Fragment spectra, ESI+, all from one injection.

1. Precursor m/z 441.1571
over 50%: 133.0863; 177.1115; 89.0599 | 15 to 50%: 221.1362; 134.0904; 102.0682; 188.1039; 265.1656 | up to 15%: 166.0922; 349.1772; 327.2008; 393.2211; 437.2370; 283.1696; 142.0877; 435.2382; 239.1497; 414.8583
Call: [M+Na]+ of C22H26O8; a weak lead is syringaresinol, COc1cc(C2OCC3C(c4cc(OC)c(O)c(OC)c4)OCC23)cc(OC)c1O or something close to it. Another ion of the same compound would help confirm this. Retention 221 s.

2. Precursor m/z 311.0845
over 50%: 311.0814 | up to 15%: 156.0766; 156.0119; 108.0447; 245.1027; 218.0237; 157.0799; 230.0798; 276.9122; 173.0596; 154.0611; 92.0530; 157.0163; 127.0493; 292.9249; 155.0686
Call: [M+H]+ of C12H14N4O4S, probably Sulfadimethoxine, COc1cc(NS(=O)(=O)c2ccc(N)cc2)nc(OC)n1. Retention 204 s.
Chance of each structure for C12H14N4O4S [M+H]+: Sulfadimethoxine, COc1cc(NS(=O)(=O)c2ccc(N)cc2)nc(OC)n1: 0.79 | sulphamoprine, COc1cc(OC)nc(NS(=O)(=O)c2ccc(N)cc2)n1: 0.09 | Sulfadoxine, COc1ncnc(NS(=O)(=O)c2ccc(N)cc2)c1OC: 0.05 | none of these: 0.07

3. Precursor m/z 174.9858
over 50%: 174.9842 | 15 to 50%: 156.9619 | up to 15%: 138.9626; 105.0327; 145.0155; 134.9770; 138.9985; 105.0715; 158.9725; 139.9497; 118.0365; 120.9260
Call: Likely inorganic or metal-containing ion. This scan alone may not settle the call. Retention 198 s.

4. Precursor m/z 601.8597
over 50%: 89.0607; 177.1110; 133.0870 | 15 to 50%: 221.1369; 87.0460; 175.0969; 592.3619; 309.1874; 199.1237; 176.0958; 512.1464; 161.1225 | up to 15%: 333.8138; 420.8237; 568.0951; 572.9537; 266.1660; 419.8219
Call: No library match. No formula scored well. Retention 217 s.

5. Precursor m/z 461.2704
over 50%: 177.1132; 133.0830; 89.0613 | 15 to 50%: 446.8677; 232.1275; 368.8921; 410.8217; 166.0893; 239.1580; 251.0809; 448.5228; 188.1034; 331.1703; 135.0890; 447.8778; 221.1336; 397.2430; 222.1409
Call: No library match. No formula scored well. Retention 202 s.

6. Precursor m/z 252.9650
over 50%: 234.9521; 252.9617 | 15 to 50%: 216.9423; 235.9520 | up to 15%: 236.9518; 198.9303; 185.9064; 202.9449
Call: Likely inorganic or metal-containing ion. Retention 193 s.

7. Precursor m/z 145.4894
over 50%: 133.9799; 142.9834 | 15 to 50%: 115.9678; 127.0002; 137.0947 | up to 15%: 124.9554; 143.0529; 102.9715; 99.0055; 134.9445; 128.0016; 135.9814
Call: Likely inorganic or metal-containing ion. This scan alone may not settle the call. Retention 215 s.

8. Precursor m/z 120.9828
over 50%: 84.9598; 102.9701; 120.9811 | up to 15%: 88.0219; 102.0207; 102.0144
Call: Likely inorganic or metal-containing ion. This scan alone may not settle the call. Retention 226 s.

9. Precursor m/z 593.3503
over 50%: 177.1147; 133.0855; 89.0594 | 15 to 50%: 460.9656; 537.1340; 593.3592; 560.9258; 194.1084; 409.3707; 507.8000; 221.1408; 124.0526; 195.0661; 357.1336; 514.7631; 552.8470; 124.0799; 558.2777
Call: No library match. No formula scored well. Retention 216 s.

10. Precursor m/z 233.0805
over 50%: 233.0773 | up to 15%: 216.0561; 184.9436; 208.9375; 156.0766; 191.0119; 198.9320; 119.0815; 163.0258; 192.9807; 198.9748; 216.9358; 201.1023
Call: Ion formula probably C11H14NaO4+. Another ion of the same compound would help confirm this. Retention 199 s.

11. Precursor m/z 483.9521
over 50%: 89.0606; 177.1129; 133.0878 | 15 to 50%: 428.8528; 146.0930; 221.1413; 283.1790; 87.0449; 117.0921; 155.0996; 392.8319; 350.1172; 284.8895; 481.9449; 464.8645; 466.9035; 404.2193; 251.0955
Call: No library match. No formula scored well. Retention 226 s.

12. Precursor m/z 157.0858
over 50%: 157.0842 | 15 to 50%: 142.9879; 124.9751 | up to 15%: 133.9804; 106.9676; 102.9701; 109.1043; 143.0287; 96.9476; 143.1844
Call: Likely inorganic or metal-containing ion. Retention 219 s.

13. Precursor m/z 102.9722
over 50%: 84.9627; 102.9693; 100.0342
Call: Likely inorganic or metal-containing ion. This scan alone may not settle the call. Retention 219 s.

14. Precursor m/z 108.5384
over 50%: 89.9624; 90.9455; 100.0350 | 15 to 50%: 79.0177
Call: Likely inorganic or metal-containing ion. This scan alone may not settle the call. Retention 190 s.

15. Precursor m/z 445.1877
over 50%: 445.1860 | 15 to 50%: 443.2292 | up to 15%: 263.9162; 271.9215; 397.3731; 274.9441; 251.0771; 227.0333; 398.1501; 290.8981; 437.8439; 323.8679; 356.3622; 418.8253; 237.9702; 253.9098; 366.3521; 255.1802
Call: Ion formula probably C22H30NaO8+. Another ion of the same compound would help confirm this. Retention 188 s.

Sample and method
Species: Homo sapiens
MS platform: maXis
Study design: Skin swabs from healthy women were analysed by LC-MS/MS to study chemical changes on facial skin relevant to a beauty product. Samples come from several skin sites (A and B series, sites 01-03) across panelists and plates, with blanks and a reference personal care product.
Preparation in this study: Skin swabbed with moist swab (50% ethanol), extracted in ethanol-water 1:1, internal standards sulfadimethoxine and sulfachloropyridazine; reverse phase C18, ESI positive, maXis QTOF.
Run details: method: C18 reverse phase, ESI positive, maXis; extract: ethanol-water 1:1; clinical group: healthy; material: facial skin swab
Project: Shiseido skin samples
